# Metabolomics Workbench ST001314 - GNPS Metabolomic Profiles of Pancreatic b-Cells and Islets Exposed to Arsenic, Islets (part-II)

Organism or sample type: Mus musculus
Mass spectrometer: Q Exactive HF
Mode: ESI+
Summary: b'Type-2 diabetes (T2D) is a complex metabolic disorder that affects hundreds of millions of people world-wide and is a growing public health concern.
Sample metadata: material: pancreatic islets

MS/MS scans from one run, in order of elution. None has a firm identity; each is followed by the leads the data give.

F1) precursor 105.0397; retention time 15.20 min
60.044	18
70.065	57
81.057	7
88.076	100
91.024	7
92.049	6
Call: No formula scored well. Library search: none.

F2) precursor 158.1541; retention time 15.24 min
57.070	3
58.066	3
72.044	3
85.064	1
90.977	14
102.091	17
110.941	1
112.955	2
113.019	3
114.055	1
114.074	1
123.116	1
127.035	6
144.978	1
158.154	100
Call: Best ion formula, uncertain: C9H20NO+.
Peak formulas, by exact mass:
m/z 158.154 C9H20NO+ (precursor)
m/z 123.116 C9H15+
m/z 102.091 C5H12NO+
m/z 85.064 C5H9O+
m/z 72.044 C3H6NO+
m/z 58.066 C3H8N+
m/z 57.070 C4H9+

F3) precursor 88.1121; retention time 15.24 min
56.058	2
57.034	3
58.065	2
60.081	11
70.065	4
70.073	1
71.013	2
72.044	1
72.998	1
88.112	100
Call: Ion C5H14N+, likely [M+H]+ of C5H13N; structure open.
Possible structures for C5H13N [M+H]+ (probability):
19% N-ethylpropan-1-amine, CCCNCC
10% N,N-Diethylmethylamine, CCN(C)CC
4% N-ethylpropan-2-amine, CCNC(C)C
4% Isoamylamine, CC(C)CCN
4% Pentylamine, CCCCCN
59% other
Peak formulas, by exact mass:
m/z 88.112 C5H14N+ (precursor)
m/z 60.081 C3H10N+
m/z 58.065 C3H8N+

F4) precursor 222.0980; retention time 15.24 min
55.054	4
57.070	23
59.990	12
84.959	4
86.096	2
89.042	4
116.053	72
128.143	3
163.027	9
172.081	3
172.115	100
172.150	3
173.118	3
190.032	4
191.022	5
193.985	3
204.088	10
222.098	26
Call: Tentatively hydroxy N,N-dibutylcarbamodithioate, CCCCN(CCCC)C(=S)SO (C9H19NOS2, [M+H]+).
Possible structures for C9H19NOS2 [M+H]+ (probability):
59% hydroxy N,N-dibutylcarbamodithioate, CCCCN(CCCC)C(=S)SO
41% other
Peak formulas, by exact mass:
m/z 222.098 C9H20NOS2+ (precursor)
m/z 204.088 C9H18NS2+
m/z 172.115 C9H18NS+
m/z 116.053 C5H10NS+
m/z 59.990 CH2NS+
m/z 57.070 C4H9+

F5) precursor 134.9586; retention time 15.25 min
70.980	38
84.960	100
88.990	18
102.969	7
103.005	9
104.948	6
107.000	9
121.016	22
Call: Reads as inorganic or metal-containing ion.

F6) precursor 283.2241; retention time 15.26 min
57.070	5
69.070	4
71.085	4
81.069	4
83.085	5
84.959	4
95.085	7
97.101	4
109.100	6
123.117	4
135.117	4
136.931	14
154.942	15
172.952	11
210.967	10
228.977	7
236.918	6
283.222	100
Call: No formula scored well. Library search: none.

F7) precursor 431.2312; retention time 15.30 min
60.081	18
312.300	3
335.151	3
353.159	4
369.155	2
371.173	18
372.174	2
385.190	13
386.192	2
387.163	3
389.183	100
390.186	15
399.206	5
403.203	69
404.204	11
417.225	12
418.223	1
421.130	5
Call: Mass differences fit C3H6 to 389.183, C2H6O to 385.190. No formula scored well. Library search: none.

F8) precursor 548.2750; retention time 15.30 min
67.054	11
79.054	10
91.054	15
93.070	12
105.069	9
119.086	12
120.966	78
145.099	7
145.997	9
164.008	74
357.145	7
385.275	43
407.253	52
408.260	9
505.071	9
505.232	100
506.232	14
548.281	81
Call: No formula scored well. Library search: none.

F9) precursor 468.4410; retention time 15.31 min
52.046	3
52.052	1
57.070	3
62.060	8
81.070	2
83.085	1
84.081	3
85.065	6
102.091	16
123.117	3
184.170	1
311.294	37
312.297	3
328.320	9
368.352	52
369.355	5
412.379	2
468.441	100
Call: Likely CCCCCCCCCCCCCCCCCC(=O)OCCN1C(C)(C)CC(O)CC1(C)C or a close isomer (C29H57NO3, [M+H]+).
Possible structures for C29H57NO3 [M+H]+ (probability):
71% CCCCCCCCCCCCCCCCCC(=O)OCCN1C(C)(C)CC(O)CC1(C)C
29% other
Peak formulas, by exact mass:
m/z 468.441 C29H58NO3+ (precursor)
m/z 368.352 C23H46NO2+
m/z 328.320 C20H42NO2+
m/z 311.294 C20H39O2+
m/z 123.117 C9H15+
m/z 102.091 C5H12NO+
m/z 85.065 C5H9O+
m/z 84.081 C5H10N+
m/z 81.070 C6H9+
m/z 62.060 C2H8NO+
m/z 57.070 C4H9+

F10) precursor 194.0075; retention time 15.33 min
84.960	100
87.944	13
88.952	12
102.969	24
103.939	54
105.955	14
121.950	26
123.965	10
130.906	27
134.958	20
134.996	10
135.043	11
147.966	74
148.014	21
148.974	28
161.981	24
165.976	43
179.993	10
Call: Reads as inorganic or metal-containing ion.

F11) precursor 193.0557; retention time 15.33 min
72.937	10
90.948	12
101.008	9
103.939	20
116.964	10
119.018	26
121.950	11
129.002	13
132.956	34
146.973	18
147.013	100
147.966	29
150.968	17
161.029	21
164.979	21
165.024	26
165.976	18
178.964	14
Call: Mass differences fit C2H4 to 165.024, CH4O to 161.029. No formula scored well. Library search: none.

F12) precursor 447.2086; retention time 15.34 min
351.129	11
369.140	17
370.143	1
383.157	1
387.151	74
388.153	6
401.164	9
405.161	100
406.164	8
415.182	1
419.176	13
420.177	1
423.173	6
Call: Mass differences fit C2H4 to 419.176, C3H6 to 405.161. Formula candidates: C28H32O3P+, score 0.10. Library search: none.

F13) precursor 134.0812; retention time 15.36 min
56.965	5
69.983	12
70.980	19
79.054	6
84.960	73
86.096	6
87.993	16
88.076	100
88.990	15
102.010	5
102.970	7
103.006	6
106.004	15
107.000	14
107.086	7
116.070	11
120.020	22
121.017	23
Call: Ion C5H12NO3+, likely [M+H]+ of C5H11NO3; structure open. Some main peaks are unassigned, so the spectrum may be mixed.

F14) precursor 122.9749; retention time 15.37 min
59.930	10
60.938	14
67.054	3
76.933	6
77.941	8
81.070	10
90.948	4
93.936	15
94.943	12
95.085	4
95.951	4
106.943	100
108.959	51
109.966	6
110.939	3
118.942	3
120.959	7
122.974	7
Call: Reads as inorganic or metal-containing ion.

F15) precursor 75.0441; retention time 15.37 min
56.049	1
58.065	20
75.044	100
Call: Best ion formula, uncertain: C3H7O2+. This scan alone may not settle the call.

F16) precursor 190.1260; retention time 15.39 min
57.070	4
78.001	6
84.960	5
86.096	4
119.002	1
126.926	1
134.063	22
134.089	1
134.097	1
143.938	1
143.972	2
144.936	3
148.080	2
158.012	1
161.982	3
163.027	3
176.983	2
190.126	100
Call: Best ion formula, uncertain: C9H20NOS+.
Peak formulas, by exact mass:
m/z 190.126 C9H20NOS+ (precursor)
m/z 148.080 C6H14NOS+
m/z 134.063 C5H12NOS+
m/z 86.096 C5H12N+
m/z 78.001 CH4NOS+
m/z 57.070 C4H9+

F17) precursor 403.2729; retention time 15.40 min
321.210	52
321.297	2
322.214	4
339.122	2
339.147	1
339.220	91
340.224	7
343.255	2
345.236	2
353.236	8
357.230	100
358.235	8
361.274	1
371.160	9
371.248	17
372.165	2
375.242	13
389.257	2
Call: Mass differences fit C2H4 to 375.242, C2H6O to 357.230. No formula scored well. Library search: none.

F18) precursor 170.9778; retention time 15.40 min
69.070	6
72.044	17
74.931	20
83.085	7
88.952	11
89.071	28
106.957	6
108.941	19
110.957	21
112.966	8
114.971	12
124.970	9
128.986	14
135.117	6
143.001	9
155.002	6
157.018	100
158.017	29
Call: Mass differences fit C2H4O2 to 110.957. No formula scored well. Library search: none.

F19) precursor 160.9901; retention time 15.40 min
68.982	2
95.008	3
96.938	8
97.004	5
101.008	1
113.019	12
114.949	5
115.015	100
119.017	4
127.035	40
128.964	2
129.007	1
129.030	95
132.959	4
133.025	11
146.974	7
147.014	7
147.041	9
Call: Likely magnesium adduct ion: MgC7H5OS+.

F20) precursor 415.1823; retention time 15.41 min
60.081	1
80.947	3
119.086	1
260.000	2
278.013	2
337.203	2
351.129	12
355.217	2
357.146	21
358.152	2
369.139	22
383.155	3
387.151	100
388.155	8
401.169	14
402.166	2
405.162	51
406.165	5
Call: Mass differences fit C2H4 to 387.151, C2H6O to 369.139. No formula scored well. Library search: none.

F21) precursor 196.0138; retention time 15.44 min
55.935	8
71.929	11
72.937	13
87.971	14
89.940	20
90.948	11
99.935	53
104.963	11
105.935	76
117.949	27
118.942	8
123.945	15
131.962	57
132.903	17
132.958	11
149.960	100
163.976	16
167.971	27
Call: Reads as inorganic or metal-containing ion.

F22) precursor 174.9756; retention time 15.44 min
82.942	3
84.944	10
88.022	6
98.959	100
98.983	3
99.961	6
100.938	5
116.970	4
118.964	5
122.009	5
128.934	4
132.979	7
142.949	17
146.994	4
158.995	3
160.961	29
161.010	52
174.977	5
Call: Reads as inorganic or metal-containing ion.

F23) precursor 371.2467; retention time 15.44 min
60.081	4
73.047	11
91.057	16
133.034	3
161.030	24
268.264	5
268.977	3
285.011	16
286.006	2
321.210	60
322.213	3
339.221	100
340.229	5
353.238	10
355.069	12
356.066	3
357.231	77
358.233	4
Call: Mass differences fit CH4O to 339.221. Formula candidates: C18H35N4O2S+, score 0.35. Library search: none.

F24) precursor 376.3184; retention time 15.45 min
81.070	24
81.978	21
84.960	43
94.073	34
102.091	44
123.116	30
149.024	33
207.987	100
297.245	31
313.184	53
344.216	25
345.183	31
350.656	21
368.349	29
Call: No formula scored well. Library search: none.

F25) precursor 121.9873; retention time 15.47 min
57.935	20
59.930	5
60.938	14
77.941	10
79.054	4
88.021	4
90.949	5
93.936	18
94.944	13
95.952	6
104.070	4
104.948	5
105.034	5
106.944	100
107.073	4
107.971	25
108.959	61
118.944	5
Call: Reads as inorganic or metal-containing ion.
